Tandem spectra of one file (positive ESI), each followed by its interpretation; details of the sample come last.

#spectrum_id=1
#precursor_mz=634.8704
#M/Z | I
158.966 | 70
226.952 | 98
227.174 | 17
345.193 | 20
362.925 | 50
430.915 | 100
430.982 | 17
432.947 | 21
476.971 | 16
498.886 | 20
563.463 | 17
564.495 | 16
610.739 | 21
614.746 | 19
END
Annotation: Likely inorganic or metal-containing ion. Confidence 0.65. Eluted at 9.8 min.

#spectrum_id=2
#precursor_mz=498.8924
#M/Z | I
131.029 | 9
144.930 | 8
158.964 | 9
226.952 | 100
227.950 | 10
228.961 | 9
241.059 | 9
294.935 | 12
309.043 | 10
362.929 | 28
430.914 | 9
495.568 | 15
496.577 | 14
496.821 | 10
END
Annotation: Likely inorganic or metal-containing ion. This scan alone may not settle the call. Confidence 0.66. Eluted at 9.8 min.

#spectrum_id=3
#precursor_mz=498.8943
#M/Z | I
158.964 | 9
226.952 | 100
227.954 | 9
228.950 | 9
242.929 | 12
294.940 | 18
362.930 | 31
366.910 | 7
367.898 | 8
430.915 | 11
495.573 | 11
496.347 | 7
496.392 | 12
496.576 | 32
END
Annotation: Likely inorganic or metal-containing ion. Confidence 0.65. Eluted at 9.9 min.

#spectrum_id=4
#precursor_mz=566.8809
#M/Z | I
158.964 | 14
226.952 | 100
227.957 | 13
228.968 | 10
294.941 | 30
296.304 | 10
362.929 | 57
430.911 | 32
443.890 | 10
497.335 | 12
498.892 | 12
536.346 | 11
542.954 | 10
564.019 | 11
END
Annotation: Likely inorganic or metal-containing ion. Confidence 0.65. Eluted at 9.9 min.

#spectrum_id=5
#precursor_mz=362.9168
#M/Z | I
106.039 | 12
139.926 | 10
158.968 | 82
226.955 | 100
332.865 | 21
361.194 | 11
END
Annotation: Likely inorganic or metal-containing ion. Confidence 0.65. Eluted at 10.1 min.

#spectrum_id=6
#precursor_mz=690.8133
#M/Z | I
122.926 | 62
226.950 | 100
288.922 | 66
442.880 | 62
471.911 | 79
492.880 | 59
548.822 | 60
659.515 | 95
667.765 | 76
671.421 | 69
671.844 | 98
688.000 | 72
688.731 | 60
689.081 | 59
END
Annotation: Likely inorganic or metal-containing ion. Confidence 0.65. Eluted at 10.2 min.

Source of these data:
Organism: Homo sapiens
MS platform: maXis
Preparation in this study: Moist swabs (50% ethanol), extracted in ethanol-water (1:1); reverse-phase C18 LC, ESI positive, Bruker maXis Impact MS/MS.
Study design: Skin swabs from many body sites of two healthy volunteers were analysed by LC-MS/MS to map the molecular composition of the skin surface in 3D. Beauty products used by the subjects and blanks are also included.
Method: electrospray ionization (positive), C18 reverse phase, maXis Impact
Clinical group: healthy
Extract: ethanol-water (1:1)
Material: skin swab
Dataset: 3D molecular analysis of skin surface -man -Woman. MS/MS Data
